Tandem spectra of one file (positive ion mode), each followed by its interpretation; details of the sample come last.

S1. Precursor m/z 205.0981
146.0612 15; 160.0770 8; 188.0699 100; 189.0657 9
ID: [M+H]+ of C11H12N2O2, probably Tryptophan, NC(Cc1c[nH]c2ccccc12)C(=O)O. Class: Indoles and derivatives. (p = 0.75). Retention time: 1.1 min.
Peaks:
  146.0612 C9H8NO+ (loss of C2H5NO)
  188.0699 C11H10NO2+ (loss of NH3)
  189.0657 C10H9N2O2+ (loss of CH4)
Ranked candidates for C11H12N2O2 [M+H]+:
  0.75 Tryptophan, NC(Cc1c[nH]c2ccccc12)C(=O)O
  0.25 other

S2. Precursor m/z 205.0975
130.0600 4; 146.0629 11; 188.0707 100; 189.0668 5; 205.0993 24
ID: Tentatively Tryptophan, NC(Cc1c[nH]c2ccccc12)C(=O)O or a related isomer (C11H12N2O2, [M+H]+). A better scan would help confirm this. (p = 0.69). Retention time: 1.2 min.
Peaks:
  188.0707 C11H10NO2+ (loss of NH3)
  189.0668 C10H9N2O2+ (loss of CH4)
Ranked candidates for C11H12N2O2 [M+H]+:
  0.41 Tryptophan, NC(Cc1c[nH]c2ccccc12)C(=O)O
  0.59 other

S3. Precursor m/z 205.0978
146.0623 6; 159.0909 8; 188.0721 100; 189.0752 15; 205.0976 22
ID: Tentatively Tryptophan, NC(Cc1c[nH]c2ccccc12)C(=O)O or a related isomer (C11H12N2O2, [M+H]+). A better scan would help confirm this. (p = 0.68). Retention time: 1.2 min.
Peaks:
  159.0909 C10H11N2+ (loss of CH2O2)
  188.0721 C11H10NO2+ (loss of NH3)
  205.0976 C11H13N2O2+ (precursor)
Ranked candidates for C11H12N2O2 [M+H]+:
  0.41 Tryptophan, NC(Cc1c[nH]c2ccccc12)C(=O)O
  0.59 other

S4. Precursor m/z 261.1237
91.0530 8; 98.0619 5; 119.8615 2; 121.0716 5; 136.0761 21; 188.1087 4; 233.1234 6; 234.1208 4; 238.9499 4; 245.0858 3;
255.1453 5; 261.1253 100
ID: C14H17N2O3+; most likely C14H16N2O3 as [M+H]+. No structure assigned. (p = 0.86). Retention time: 1.8 min.
Peaks:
  91.0530 C7H7+
  136.0761 C8H10NO+
  261.1253 C14H17N2O3+ (precursor)

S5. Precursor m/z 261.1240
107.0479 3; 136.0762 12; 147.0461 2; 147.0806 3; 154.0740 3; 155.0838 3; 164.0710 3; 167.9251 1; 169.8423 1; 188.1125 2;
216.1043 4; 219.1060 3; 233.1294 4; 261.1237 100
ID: [M+H]+ of C14H16N2O3; probably cyclo(tyrosyl-prolyl), O=C1NC(Cc2ccc(O)cc2)C(=O)N2CCCC12 or a near isomer. Class: Carboxylic acids and derivatives. (p = 0.79). Retention time: 1.9 min.
Peaks:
  107.0479 C7H7O+
  136.0762 C8H10NO+
  147.0806 C10H11O+
  155.0838 C12H11+
  164.0710 C9H10NO2+ (loss of C5H7NO)
  233.1294 C13H17N2O2+ (loss of CO)
  261.1237 C14H17N2O3+ (precursor)
Ranked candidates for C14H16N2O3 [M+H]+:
  0.79 cyclo(tyrosyl-prolyl), O=C1NC(Cc2ccc(O)cc2)C(=O)N2CCCC12
  0.21 other

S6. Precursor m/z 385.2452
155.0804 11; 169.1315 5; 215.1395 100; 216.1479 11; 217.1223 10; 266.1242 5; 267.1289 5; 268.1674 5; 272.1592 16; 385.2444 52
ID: C18H33N4O5+; most likely C18H32N4O5 as [M+H]+. No structure assigned. Class: Polypeptides. A better scan would help confirm this. (p = 0.92). Retention time: 2.4 min.
Peaks:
  155.0804 C7H11N2O2+
  169.1315 C9H17N2O+
  215.1395 C10H19N2O3+
  272.1592 C12H22N3O4+
  385.2444 C18H33N4O5+ (precursor)
Ranked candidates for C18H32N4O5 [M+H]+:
  0.06 CCC(C)C(N)C(=O)NCC(=O)N1CCCC1C(=O)NC(C(=O)O)C(C)C (in silico)
  0.06 CC(C)CC(N)C(=O)NCC(=O)N1CCCC1C(=O)NC(C(=O)O)C(C)C (in silico)
  0.88 other

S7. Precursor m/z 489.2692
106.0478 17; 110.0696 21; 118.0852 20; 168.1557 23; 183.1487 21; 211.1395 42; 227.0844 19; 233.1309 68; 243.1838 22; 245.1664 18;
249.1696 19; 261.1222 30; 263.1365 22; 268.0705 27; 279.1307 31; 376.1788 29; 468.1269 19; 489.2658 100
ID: Tentatively CC(C)CC(N)C(=O)N1CCCC1C(=O)NC(Cc1ccc(O)cc1)C(=O)N1CCCC1C(=O)O or a related isomer (C25H36N4O6, [M+H]+). Class: Polypeptides. A better scan would help confirm this. (p = 0.52). Retention time: 2.6 min.
Peaks:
  110.0696 C5H8N3+
  118.0852 C5H12NO2+
  183.1487 C10H19N2O+
  211.1395 C6H19N4O4+
  227.0844 C18H11+
  233.1309 C18H17+
  243.1838 C16H23N2+
  245.1664 C15H21N2O+
  261.1222 C14H17N2O3+
  268.0705 C14H10N3O3+
  489.2658 C25H37N4O6+ (precursor)
Ranked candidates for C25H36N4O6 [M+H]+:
  0.30 CC(C)CC(N)C(=O)N1CCCC1C(=O)NC(Cc1ccc(O)cc1)C(=O)N1CCCC1C(=O)O
  0.05 CCC(C)C(N)C(=O)N1CCCC1C(=O)NC(Cc1ccc(O)cc1)C(=O)N1CCCC1C(=O)O (in silico)
  0.65 other

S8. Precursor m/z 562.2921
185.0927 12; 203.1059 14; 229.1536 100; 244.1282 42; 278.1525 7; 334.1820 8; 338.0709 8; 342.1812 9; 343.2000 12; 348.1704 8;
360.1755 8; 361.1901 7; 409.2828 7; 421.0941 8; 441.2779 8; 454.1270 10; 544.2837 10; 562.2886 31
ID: C24H44N5O8S+; most likely C24H43N5O8S as [M+H]+. No structure assigned. A better scan would help confirm this. (p = 0.81). Retention time: 2.8 min.
Peaks:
  185.0927 C8H13N2O3+
  203.1059 C13H15O2+
  229.1536 C11H21N2O3+
  244.1282 C10H18N3O4+
  348.1704 C13H26N5O4S+
  361.1901 C15H29N4O4S+
  441.2779 C23H41N2O4S+
  544.2837 C24H42N5O7S+ (loss of H2O)
  562.2886 C24H44N5O8S+ (precursor)

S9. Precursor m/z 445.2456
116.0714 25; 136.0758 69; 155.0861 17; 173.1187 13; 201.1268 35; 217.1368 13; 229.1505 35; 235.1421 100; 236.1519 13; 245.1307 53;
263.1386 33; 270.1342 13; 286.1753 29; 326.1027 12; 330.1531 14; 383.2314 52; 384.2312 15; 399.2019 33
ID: Precursor loses C2H6O to 399.2019. Low-mass fragments fit 116.0714 C5H10NO2+. Retention time: 3.6 min.

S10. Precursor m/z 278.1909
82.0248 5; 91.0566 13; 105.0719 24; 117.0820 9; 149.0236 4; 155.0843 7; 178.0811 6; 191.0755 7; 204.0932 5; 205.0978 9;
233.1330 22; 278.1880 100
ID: The ion is C20H24N+. Retention time: 4.2 min.

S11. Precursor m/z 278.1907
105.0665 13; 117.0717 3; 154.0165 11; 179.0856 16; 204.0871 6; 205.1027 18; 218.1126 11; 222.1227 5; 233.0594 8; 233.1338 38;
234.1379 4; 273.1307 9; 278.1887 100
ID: The ion is C20H24N+. A better scan would help confirm this. (p = 0.96). Retention time: 4.2 min.
Peaks:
  179.0856 C14H11+ (loss of C6H13N)
  205.1027 C16H13+ (loss of C4H11N)
  233.1338 C18H17+ (loss of C2H7N)
  278.1887 C20H24N+ (precursor)

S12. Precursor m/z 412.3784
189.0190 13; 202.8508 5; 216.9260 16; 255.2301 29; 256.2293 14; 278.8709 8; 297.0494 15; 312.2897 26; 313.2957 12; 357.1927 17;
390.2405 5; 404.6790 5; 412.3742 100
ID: The ion is C25H50NO3+. A better scan would help confirm this. Retention time: 6.0 min.

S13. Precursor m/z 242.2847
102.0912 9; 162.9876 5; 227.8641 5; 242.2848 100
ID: Ion formula probably C16H36N+. Retention time: 6.3 min.

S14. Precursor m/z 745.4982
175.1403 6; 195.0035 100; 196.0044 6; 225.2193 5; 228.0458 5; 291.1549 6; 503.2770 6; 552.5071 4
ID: C38H75NaO10P+; most likely C38H75O10P as [M+Na]+. No structure assigned. (p = 0.87). Retention time: 6.7 min.
Peaks:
  225.2193 C15H29O+

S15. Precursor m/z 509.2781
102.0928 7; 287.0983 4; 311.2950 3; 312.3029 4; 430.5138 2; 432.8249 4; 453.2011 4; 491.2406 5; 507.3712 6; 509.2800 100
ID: Ion formula probably C29H43NaO4P+. This ion alone may not settle the call. Retention time: 6.9 min.

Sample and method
Source: Staphylococcus aureus
Acquired on: maXis
Sample: material: bacterial isolate extract; clinical group: atopic dermatitis; extract: ethyl acetate/methanol 50/50, SPE Oasis HLB
Dataset: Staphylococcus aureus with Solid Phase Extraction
